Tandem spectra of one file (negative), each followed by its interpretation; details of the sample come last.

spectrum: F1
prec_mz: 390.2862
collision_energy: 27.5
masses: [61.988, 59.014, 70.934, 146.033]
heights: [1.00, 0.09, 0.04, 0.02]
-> Best ion formula, uncertain: C20H40NO6-.
Fragment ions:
  59.014 C2H3O2-

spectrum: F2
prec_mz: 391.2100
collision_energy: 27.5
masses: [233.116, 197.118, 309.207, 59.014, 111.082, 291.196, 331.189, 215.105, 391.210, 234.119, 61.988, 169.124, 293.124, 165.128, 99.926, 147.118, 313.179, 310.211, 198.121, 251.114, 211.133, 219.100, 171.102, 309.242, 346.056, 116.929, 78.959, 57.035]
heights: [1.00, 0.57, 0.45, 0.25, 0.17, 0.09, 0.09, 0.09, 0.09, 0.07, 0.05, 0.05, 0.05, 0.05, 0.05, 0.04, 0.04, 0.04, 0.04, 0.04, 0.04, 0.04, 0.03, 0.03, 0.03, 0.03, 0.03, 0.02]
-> Small ions: 169.124 C10H17O2-, 111.082 C7H11O-, 59.014 C2H3O2-.

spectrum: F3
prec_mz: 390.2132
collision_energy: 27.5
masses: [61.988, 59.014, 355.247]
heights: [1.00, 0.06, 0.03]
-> Formula candidates: C18H32NO8- 0.86. Small ions: 59.014 C2H3O2-.

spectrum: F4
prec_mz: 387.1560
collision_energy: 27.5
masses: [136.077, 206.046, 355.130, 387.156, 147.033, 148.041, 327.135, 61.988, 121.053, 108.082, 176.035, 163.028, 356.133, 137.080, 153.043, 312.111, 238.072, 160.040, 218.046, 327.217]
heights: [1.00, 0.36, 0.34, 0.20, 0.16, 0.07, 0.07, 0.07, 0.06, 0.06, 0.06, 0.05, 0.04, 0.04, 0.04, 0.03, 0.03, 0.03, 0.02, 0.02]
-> C20H23N2O6-; most likely C20H24N2O6 as [M-H]-. No structure assigned.
Fragment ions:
  108.082 C7H10N-
  136.077 C8H10NO-
  147.033 C8H5NO2-•
  148.041 C8H6NO2-
  176.035 C9H6NO3-
  206.046 C10H8NO4- (loss of C10H15NO2)
  387.156 precursor

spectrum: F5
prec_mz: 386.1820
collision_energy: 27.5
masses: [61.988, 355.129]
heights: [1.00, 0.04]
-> Formula candidates: C18H28NO8- 0.89.

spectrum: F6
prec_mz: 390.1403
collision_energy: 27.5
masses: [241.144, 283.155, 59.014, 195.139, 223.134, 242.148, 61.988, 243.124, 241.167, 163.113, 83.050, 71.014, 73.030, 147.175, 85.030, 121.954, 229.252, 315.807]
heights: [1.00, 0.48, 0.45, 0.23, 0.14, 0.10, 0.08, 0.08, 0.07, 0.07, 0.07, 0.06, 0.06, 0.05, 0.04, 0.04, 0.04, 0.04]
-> Small ions: 163.113 C11H15O-, 83.050 C5H7O-, 73.030 C3H5O2-, 71.014 C3H3O2-, 59.014 C2H3O2-.

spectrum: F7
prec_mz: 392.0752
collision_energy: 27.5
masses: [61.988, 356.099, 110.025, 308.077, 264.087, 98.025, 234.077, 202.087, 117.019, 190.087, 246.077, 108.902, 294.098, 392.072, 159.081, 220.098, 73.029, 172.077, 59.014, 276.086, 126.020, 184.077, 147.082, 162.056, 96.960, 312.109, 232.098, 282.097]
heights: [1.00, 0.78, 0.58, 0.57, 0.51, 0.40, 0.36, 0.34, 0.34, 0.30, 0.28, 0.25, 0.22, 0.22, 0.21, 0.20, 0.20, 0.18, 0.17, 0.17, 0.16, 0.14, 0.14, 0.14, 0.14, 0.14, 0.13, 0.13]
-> Neutral losses: HCl to 356.099, HPO3 to 312.109. Small ions: 147.082 C10H11O-, 126.020 C5H4NO3-, 110.025 C5H4NO2-, 98.025 C4H4NO2-, 73.029 C3H5O2-, 59.014 C2H3O2-.

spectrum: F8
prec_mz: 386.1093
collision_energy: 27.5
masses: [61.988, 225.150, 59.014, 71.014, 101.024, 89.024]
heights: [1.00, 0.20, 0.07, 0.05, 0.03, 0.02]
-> Small ions: 71.014 C3H3O2-, 59.014 C2H3O2-.

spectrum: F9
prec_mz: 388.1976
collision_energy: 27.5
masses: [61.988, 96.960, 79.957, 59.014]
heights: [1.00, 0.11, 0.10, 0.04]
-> Best ion formula, uncertain: C18H30NO8-.
Fragment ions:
  59.014 C2H3O2-

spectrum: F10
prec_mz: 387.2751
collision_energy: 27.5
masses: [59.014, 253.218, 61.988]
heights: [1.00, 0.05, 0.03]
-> Probably MG 16:1, C19H36O4, as [M+CH3COO]-.
Fragment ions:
  59.014 C2H3O2-
  253.218 C16H29O2- (loss of C5H10O4)

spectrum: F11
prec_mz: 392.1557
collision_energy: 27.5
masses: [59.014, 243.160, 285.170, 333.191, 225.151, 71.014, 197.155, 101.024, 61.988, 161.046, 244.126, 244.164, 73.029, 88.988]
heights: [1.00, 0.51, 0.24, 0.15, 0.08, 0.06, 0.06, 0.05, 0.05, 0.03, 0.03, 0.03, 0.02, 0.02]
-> Small ions: 101.024 C4H5O3-, 71.014 C3H3O2-, 59.014 C2H3O2-.

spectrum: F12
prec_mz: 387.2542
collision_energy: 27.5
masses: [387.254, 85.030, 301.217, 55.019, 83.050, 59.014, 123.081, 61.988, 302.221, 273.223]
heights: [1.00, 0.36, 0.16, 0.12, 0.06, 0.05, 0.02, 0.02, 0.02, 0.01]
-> Small ions: 123.081 C8H11O-, 85.030 C4H5O2-, 83.050 C5H7O-, 59.014 C2H3O2-, 55.019 C3H3O-.

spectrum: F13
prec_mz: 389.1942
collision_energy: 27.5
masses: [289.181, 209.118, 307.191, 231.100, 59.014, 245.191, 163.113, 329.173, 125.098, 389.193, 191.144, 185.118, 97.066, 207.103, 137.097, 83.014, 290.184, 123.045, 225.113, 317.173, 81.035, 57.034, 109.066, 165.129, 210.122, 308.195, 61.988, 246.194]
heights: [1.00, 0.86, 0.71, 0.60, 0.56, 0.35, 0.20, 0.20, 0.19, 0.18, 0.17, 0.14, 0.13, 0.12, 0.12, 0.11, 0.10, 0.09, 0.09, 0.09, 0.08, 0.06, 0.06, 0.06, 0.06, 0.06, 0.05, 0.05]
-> Neutral losses: C2H4O2 to 329.173. Small ions: 125.098 C8H13O-, 123.045 C7H7O2-, 109.066 C7H9O-, 97.066 C6H9O-, 83.014 C4H3O2-, 81.035 C5H5O-, 59.014 C2H3O2-, 57.034 C3H5O-.

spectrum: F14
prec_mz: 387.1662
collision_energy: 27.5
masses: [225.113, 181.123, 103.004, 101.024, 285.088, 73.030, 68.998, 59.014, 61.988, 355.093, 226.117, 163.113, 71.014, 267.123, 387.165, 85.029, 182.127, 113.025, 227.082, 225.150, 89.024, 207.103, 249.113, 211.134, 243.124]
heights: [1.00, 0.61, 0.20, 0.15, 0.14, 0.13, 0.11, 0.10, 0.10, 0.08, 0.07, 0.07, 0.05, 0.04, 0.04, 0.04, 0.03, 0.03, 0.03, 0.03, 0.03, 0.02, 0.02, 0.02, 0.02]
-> C18H27O9-; most likely C18H28O9 as [M-H]-. No structure assigned.
Fragment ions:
  59.014 C2H3O2-
  68.998 C3HO2-
  71.014 C3H3O2-
  73.030 C3H5O2-
  85.029 C4H5O2-
  101.024 C4H5O3-
  103.004 C3H3O4-
  163.113 C11H15O-
  181.123 C11H17O2-
  225.113 C12H17O4- (loss of C6H10O5)
  387.165 precursor

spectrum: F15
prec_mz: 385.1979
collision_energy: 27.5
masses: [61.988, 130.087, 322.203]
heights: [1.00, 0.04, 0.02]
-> Best ion formula, uncertain: C18H29N2O7-.

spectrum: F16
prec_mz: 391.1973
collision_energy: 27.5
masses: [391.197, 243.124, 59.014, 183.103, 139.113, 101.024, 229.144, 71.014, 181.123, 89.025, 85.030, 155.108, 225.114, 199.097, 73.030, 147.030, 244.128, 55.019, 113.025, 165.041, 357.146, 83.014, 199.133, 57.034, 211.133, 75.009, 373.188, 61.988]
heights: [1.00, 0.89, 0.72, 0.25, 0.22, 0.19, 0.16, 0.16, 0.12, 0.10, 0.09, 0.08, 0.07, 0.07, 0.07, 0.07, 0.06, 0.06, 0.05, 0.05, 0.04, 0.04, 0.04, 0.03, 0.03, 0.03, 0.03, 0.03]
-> Composition C18H31O9-; not identified further.
Fragment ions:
  55.019 C3H3O-
  59.014 C2H3O2-
  71.014 C3H3O2-
  73.030 C3H5O2-
  83.014 C4H3O2-
  85.030 C4H5O2-
  89.025 C3H5O3-
  101.024 C4H5O3-
  113.025 C5H5O3-
  139.113 C9H15O-
  147.030 C5H7O5-
  155.108 C9H15O2-
  165.041 C5H9O6-
  181.123 C11H17O2-
  183.103 C10H15O3-
  199.097 C10H15O4- (loss of C8H16O5)
  225.114 C12H17O4- (loss of C6H14O5)
  391.197 precursor

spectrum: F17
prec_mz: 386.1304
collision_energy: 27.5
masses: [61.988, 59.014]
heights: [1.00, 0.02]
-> Best ion formula, uncertain: C13H24NO12-.

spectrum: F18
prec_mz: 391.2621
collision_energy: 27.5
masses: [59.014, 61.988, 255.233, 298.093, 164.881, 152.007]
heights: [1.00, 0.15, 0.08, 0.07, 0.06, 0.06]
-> Formula candidates: C20H40O5P- 0.30. Small ions: 59.014 C2H3O2-.

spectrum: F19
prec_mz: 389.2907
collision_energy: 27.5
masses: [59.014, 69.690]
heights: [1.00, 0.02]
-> Best ion formula, uncertain: C21H41O6-.
Fragment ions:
  59.014 C2H3O2-

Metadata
Study organism: Sedum alfredii
Instrument: Q Exactive
Dataset: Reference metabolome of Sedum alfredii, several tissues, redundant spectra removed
